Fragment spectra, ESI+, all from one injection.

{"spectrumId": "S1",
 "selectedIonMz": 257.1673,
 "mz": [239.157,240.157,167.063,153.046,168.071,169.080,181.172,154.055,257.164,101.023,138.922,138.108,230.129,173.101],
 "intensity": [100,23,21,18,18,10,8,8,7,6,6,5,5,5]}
Precursor loses H2O to 239.157. Tentative formulas, best first: C13H25N2OS+ (35% of fragment height). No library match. Eluted at 970 s.

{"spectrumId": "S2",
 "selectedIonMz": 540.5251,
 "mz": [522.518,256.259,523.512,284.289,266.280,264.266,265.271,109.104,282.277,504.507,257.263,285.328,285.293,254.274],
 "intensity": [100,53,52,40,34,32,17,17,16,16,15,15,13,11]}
Precursor loses 2 H2O to 504.507. No formula scored well. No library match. Eluted at 849 s.

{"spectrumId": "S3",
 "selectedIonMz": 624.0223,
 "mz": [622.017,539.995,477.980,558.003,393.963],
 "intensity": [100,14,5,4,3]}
Reads as inorganic or metal-containing ion. Estimated probability 0.80. Eluted at 823 s.

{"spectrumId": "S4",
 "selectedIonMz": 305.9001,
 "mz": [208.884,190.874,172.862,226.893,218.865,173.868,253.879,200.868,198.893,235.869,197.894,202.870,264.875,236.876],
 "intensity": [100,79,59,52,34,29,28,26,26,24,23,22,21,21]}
Reads as inorganic or metal-containing ion. A better scan would help confirm this. Estimated probability 0.74. Eluted at 983 s.

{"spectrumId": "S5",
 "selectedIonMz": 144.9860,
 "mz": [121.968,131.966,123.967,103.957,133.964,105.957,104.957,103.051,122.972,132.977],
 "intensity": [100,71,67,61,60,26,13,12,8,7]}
Reads as inorganic or metal-containing ion. Estimated probability 0.80. Eluted at 927 s.

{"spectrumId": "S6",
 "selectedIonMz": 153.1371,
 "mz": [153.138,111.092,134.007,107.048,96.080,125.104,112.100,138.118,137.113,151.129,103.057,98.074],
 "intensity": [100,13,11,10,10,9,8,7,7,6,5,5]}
Tentative composition C9H17N2+. Eluted at 821 s.

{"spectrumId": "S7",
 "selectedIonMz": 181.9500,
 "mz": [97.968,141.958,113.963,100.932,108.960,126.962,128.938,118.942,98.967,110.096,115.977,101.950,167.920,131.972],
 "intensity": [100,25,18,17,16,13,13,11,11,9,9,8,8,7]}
Reads as inorganic or metal-containing ion. A better scan would help confirm this. Estimated probability 0.78. Eluted at 1003 s.

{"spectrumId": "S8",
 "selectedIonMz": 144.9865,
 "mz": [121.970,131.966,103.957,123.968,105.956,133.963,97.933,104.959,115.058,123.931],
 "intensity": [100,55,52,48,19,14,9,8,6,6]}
Reads as inorganic or metal-containing ion. Estimated probability 0.80. Eluted at 895 s.

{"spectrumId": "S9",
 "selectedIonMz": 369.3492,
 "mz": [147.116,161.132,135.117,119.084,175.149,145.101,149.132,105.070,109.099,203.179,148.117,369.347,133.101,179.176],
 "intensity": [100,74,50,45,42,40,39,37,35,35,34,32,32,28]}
Tentatively Cholesterol, CC(C)CCCC(C)C1CCC2C3CC=C4CC(O)CCC4(C)C3CCC12C or a related isomer (C27H46O, [M+H-H2O]+). Estimated probability 0.56. Eluted at 817 s.
Chance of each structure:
  0.08 5-beta-cholestan-3-beta,6-beta-diol, CC(C)CCCC(C)C1CCC2C3CC(O)C4CC(O)CCC4(C)C3CCC12C as [M+H-2H2O]+
  0.05 5beta-cholestane-3alpha,7alpha-diol, CC(C)CCCC(C)C1CCC2C3C(O)CC4CC(O)CCC4(C)C3CCC12C as [M+H-2H2O]+
  0.04 CCCCCCC(C)C1CCC2C3CC=C4CC(O)CCC4(C)C3CCC12C as [M+H-H2O]+
  0.04 Cholesterol, CC(C)CCCC(C)C1CCC2C3CC=C4CC(O)CCC4(C)C3CCC12C as [M+H-H2O]+
  0.79 other
Fragment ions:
  105.070 C8H9+
  119.084 C9H11+
  133.101 C10H13+
  135.117 C10H15+
  145.101 C11H13+
  147.116 C11H15+
  149.132 C11H17+
  161.132 C12H17+
  203.179 C15H23+
  369.347 C27H45+ (precursor)

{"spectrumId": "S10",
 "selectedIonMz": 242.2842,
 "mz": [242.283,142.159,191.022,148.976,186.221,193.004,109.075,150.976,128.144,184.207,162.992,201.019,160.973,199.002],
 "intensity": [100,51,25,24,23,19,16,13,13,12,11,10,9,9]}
Composition C16H36N+; not identified further. Eluted at 974 s.

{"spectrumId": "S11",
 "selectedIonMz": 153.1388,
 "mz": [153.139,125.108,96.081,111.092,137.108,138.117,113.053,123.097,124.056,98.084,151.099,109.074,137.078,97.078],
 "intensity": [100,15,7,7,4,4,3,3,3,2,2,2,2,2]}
Composition C9H17N2+; not identified further. Eluted at 969 s.

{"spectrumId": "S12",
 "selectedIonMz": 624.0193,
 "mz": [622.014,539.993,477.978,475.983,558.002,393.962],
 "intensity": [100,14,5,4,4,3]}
Reads as inorganic or metal-containing ion. Estimated probability 0.80. Eluted at 859 s.

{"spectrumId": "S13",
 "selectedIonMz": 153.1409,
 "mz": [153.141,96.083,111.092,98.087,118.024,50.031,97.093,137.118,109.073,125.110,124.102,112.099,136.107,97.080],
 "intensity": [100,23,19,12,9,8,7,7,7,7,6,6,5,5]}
Precursor loses C2H4 to 125.110. No formula scored well. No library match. Eluted at 950 s.

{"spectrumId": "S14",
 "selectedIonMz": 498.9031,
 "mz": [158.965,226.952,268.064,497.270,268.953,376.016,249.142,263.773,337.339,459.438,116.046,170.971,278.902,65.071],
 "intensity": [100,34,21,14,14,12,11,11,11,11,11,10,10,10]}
Reads as inorganic or metal-containing ion. A better scan would help confirm this. Estimated probability 0.76. Eluted at 975 s.

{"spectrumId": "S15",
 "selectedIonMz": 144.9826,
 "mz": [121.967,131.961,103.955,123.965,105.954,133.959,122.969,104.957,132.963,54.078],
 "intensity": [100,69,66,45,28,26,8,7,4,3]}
Reads as inorganic or metal-containing ion. Estimated probability 0.80. Eluted at 972 s.

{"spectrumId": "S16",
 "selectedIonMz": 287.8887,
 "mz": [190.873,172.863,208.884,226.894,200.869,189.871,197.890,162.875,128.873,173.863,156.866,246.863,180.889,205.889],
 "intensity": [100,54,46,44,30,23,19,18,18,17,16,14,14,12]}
Tentative composition C4H4BrNO7P+. Some main peaks are unassigned, so the spectrum may be mixed. Eluted at 983 s.

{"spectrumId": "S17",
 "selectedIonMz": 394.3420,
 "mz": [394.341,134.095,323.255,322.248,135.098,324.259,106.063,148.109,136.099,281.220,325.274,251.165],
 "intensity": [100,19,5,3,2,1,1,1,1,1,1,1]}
Tentative formulas, best first: C23H44N3O2+ (62% of fragment height). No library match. Eluted at 820 s.

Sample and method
Organism: Homo sapiens
Instrument: maXis
Sample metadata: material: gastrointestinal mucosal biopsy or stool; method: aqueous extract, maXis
Title: Human dataset
